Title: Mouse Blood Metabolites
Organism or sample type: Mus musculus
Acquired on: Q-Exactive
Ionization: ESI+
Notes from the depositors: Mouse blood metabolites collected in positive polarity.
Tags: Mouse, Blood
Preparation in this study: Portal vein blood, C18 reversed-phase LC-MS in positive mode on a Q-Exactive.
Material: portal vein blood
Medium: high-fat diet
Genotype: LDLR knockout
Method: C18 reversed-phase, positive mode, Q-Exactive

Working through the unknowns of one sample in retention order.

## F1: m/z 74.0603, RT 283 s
[56.0500:39] (C3H6N+)|[57.0340:4] (C3H5O+)|[57.0452:4]|[57.0533:2]|[58.0292:4] (C2H4NO+)|[74.0603:100] (precursor)
ID: C3H8NO+; most likely C3H7NO as [M+H]+. No structure assigned.
Ranked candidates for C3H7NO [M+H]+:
  Aminoacetone, CC(=O)CN: 0.42
  Acetone oxime, CC(C)=NO: 0.06
  N-Methylacetamide, CNC(C)=O: 0.03
  3-Aminopropanal, NCCC=O: 0.03
  not listed: 0.46

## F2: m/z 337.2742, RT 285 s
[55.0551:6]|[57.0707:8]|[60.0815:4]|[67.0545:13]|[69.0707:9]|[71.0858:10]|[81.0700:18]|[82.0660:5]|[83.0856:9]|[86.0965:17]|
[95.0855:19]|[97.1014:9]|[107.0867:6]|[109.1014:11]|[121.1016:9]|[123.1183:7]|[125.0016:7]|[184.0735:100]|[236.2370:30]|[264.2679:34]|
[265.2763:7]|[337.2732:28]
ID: By mass alone: 121.1016 C9H13+, 109.1014 C8H13+, 107.0867 C8H11+, 97.1014 C7H13+, 95.0855 C7H11+, 86.0965 C5H12N+, 83.0856 C6H11+, 81.0700 C6H9+, 71.0858 C5H11+, 69.0707 C5H9+, 67.0545 C5H7+, 57.0707 C4H9+, 55.0551 C4H7+.

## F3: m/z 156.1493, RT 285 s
[55.0550:12] (C4H7+)|[58.0656:16] (C3H8N+)|[59.0612:14] (C2H7N2+)|[69.0702:16] (C5H9+)|[70.0655:26] (C4H8N+)|[72.0810:65] (C4H10N+)|[74.9378:17]|[84.0808:18] (C5H10N+)|[85.0767:13] (C4H9N2+)|[86.0609:11]|
[86.0965:23] (C5H12N+)|[87.0552:30]|[96.0807:25] (C6H10N+)|[97.0760:20] (C5H9N2+)|[98.0610:15]|[98.0965:45] (C6H12N+)|[100.0769:13]|[110.0714:100]|[111.0919:33] (C6H11N2+)|[112.0758:34]|
[112.0873:35] (C5H10N3+)|[112.1121:34] (C7H14N+)|[113.0712:19]|[113.1074:47] (C6H13N2+)|[113.9650:14]|[114.0552:15]|[114.0928:12]|[114.1027:66] (C5H12N3+)|[115.0868:18]|[115.9641:68]|
[133.9751:25]|[139.0885:14]|[139.1232:30] (C8H15N2+)|[140.0838:32]|[140.1202:14]|[156.1515:27]
ID: Tentative composition C8H18N3+.

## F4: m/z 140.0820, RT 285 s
[57.0452:5] (C2H5N2+)|[58.0292:11] (C2H4NO+)|[70.0654:4] (C4H8N+)|[71.0606:5] (C3H7N2+)|[72.0810:6] (C4H10N+)|[72.9373:7]|[74.0966:8]|[83.0605:4] (C4H7N2+)|[90.9476:5]|[95.0604:4] (C5H7N2+)|
[97.0760:9] (C5H9N2+)|[98.0713:100] (C4H8N3+)|[98.0963:6]|[99.0553:29] (C4H7N2O+)|[99.0742:5]|[99.0917:5]|[113.9638:18]|[116.9720:20]|[118.9675:8]|[122.0714:56] (C6H8N3+)|
[123.0556:5] (C6H7N2O+)|[123.0747:5]|[123.0916:5]|[131.9745:10]|[140.0820:71] (precursor)
ID: C6H10N3O+; most likely C6H9N3O as [M+H]+. No structure assigned.

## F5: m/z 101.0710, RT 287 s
[56.0499:7] (C3H6N+)|[56.9652:18]|[58.0656:5] (C3H8N+)|[59.0608:100] (C2H7N2+)|[60.0448:31] (C2H6NO+)|[72.0810:5]|[79.0180:11]|[83.0604:6] (C4H7N2+)|[84.0808:5]|[88.0231:6]|
[101.0710:15] (precursor)
ID: Tentative composition C4H9N2O+.

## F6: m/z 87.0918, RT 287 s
[58.0656:7] (C3H8N+)|[59.0608:5] (C2H7N2+)|[60.0448:4]|[70.0654:98] (C4H8N+)|[71.0688:4]|[87.0917:100] (precursor)
ID: Tentatively Piperazine, C1CNCCN1 (C4H10N2, [M+H]+).
Ranked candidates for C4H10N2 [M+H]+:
  Piperazine, C1CNCCN1: 0.70
  pyrrolidin-3-amine, NC1CCNC1: 0.04
  not listed: 0.26

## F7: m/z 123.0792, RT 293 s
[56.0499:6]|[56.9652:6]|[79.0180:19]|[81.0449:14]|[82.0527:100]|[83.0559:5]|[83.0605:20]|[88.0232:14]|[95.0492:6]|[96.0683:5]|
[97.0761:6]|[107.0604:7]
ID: By mass alone: 107.0604 C6H7N2+, 83.0605 C4H7N2+, 81.0449 C4H5N2+, 79.0180 C5H3O+, 56.0499 C3H6N+.

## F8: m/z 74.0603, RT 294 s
[56.0499:38] (C3H6N+)|[57.0339:5] (C3H5O+)|[57.0452:4]|[57.0533:2]|[58.0291:4] (C2H4NO+)|[74.0602:100] (precursor)
ID: C3H8NO+; most likely C3H7NO as [M+H]+. No structure assigned.
Ranked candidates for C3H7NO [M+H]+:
  Aminoacetone, CC(=O)CN: 0.42
  Acetone oxime, CC(C)=NO: 0.06
  N-Methylacetamide, CNC(C)=O: 0.03
  3-Aminopropanal, NCCC=O: 0.03
  not listed: 0.46
